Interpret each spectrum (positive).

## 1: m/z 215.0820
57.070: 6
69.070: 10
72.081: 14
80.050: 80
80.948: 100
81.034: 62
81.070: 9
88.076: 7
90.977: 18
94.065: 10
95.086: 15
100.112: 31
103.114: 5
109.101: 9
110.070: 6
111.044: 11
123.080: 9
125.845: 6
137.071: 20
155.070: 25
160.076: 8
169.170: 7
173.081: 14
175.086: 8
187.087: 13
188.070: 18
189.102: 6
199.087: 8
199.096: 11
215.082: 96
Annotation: Ion formula C12H11N2O2+; adduct and structure open. A better scan would help confirm this. Retention time: 255 s.

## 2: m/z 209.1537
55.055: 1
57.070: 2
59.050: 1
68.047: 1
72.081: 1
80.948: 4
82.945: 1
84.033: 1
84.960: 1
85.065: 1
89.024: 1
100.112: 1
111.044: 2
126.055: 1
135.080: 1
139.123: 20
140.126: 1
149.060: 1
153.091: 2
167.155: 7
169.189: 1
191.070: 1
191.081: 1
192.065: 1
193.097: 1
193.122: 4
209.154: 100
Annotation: Best ion formula, uncertain: C13H21O2+. Retention time: 256 s.

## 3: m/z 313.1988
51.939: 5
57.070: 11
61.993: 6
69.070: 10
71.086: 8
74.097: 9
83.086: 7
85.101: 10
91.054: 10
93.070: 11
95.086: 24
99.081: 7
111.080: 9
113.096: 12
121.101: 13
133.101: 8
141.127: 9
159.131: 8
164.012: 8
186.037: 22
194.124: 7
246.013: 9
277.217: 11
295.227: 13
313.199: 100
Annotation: Small ions: 141.127 C9H17O+, 133.101 C10H13+, 121.101 C9H13+, 113.096 C7H13O+, 111.080 C7H11O+, 99.081 C6H11O+, 95.086 C7H11+, 93.070 C7H9+, 91.054 C7H7+, 85.101 C6H13+, 83.086 C6H11+, 74.097 C4H12N+, 71.086 C5H11+, 69.070 C5H9+. Retention time: 257 s.

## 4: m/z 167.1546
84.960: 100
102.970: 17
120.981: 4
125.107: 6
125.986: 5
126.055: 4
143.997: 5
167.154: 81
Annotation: Best ion formula, uncertain: C10H19N2+. This spectrum alone may not be enough to confirm it. Much of the strong signal is not assigned to this ion. Retention time: 260 s.

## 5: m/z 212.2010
55.055: 2 C4H7+
57.070: 2 C4H9+
65.958: 2
69.070: 4 C5H9+
70.065: 5 C4H8N+
72.081: 2 C4H10N+
72.915: 2
73.040: 3
80.050: 2 C5H6N+
81.070: 2 C6H9+
82.945: 2
83.022: 2
83.086: 6 C6H11+
88.076: 10 C4H10NO+
95.086: 2 C7H11+
96.081: 4 C6H10N+
97.101: 2 C7H13+
98.097: 4 C6H12N+
100.112: 7 C6H14N+
110.007: 2
111.044: 6
121.101: 2
126.128: 9 C8H16N+ (C5H10O lost)
133.045: 2
141.139: 12
149.873: 2
153.055: 2
167.106: 3
167.155: 8
170.154: 3 C10H20NO+ (C3H6 lost)
185.071: 4
195.113: 2
212.201: 100 C13H26NO+ precursor
Annotation: Best ion formula, uncertain: C13H26NO+. Retention time: 262 s.

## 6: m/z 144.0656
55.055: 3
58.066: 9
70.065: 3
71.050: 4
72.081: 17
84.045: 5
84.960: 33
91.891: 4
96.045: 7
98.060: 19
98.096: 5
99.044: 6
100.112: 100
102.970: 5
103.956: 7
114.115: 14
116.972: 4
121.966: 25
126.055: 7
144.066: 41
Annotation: Ion formula C6H10NO3+; adduct and structure open. Another ion of the same compound would help confirm this. Much of the strong signal is not assigned to this ion. Retention time: 263 s.

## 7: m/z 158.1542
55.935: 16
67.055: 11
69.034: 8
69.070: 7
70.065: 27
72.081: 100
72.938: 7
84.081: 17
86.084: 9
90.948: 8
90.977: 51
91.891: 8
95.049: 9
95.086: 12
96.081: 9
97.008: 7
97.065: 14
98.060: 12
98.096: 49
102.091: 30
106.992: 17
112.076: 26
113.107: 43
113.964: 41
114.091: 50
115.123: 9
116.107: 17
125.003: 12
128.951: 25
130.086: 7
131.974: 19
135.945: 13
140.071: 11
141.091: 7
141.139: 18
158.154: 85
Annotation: Likely formula C9H19NO ([M+H]+, ion C9H20NO+). Retention time: 264 s.

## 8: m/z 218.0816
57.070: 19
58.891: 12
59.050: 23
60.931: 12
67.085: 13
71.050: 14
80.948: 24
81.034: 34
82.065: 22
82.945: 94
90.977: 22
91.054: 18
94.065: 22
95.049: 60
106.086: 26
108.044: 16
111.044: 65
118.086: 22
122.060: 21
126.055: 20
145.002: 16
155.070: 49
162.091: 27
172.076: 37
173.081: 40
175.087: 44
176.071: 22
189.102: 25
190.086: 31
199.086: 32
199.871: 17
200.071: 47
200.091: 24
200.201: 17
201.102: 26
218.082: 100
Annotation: Best ion formula, uncertain: C12H12NO3+. A better scan would help confirm this. Retention time: 265 s.

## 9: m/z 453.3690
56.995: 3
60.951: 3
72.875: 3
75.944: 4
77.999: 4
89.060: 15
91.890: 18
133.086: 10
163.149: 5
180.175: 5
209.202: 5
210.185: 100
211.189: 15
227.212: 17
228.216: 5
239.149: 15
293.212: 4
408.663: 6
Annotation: Tentative formulas, best first: C26H49N2O4+, score 0.42. Small ions: 133.086 C6H13O3+, 89.060 C4H9O2+. Retention time: 266 s.

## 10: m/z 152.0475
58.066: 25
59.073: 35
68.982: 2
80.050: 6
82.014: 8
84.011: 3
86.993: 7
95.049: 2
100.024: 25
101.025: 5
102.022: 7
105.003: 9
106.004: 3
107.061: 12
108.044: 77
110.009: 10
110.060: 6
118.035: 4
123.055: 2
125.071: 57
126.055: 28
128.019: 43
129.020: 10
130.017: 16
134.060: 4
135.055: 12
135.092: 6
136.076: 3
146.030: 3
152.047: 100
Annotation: Small ions: 108.044 C6H6NO+, 80.050 C5H6N+. Retention time: 269 s.

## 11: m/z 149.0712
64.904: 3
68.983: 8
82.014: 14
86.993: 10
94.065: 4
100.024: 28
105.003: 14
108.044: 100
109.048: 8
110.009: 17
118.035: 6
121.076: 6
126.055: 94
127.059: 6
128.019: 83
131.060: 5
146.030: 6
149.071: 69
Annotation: Ion formula C8H9N2O+; adduct and structure open. Much of the strong signal is not assigned to this ion. Retention time: 270 s.

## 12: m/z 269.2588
55.055: 9 C4H7+
57.070: 25 C4H9+
61.040: 16
62.941: 8
69.070: 18 C5H9+
71.086: 12 C5H11+
73.040: 100 C2H5N2O+
79.038: 7
80.948: 17
81.070: 16 C6H9+
83.086: 12 C6H11+
85.877: 7
88.076: 16 C4H10NO+
91.031: 7
95.085: 26 C7H11+
97.065: 11 C6H9O+
97.101: 23 C7H13+
98.135: 9
107.086: 11 C8H11+
108.045: 17
111.045: 8
119.086: 18 C9H11+
125.037: 8
132.987: 14
135.003: 10
169.805: 9
251.201: 10
269.259: 95 C16H33N2O+ precursor
Annotation: Likely formula C16H32N2O ([M+H]+, ion C16H33N2O+). Retention time: 270 s.

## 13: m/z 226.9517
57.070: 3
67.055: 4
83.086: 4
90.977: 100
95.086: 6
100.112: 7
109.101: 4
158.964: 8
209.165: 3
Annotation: Reads as salt cluster ion (C3H3O6Na4+). Retention time: 271 s.

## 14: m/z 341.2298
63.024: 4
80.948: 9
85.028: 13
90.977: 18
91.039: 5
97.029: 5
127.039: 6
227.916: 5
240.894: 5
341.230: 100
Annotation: Small ions: 127.039 C6H7O3+, 97.029 C5H5O2+, 91.039 C3H7O3+, 85.028 C4H5O2+. Retention time: 271 s.

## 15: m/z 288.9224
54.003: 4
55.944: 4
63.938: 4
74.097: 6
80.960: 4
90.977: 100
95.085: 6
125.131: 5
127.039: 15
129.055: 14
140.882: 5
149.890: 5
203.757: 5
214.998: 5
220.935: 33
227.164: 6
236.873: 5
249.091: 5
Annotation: Likely inorganic or metal-containing ion. Retention time: 273 s.

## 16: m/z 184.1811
70.066: 8 C4H8N+
72.081: 80 C4H10N+
73.085: 4
84.960: 22
86.097: 5 C5H12N+ (C5H10N2 lost)
91.891: 3
96.081: 9 C6H10N+ (C4H12N2 lost)
98.096: 9 C6H12N+ (C4H10N2 lost)
105.033: 3
107.061: 7
113.107: 100 C6H13N2+ (C4H9N lost)
113.964: 5
114.091: 38
114.111: 8
114.956: 23
114.964: 3
114.967: 3
115.123: 4
115.964: 11
116.071: 19
116.972: 11
117.980: 20
121.076: 10
126.055: 9
132.967: 7
137.071: 5
139.123: 11 C8H15N2+ (C2H7N lost)
139.988: 3
141.139: 25 C8H17N2+ (C2H5N lost)
144.066: 3
149.071: 26
161.970: 8
162.008: 5
167.082: 25
184.181: 12 C10H22N3+ precursor
Annotation: Best ion formula, uncertain: C10H22N3+. Retention time: 276 s.
Candidates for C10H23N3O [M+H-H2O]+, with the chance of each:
  N-[4-(4-aminobutylamino)butyl]acetamide, CC(=O)NCCCCNCCCCN 0.10
  none of these 0.90

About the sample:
Species: Homo sapiens
Mass spectrometer: Q Exactive
Study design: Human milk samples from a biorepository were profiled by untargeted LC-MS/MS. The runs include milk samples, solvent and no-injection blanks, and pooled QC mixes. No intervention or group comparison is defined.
Material: human milk
Tags: Human milk, Breastmilk
Accession: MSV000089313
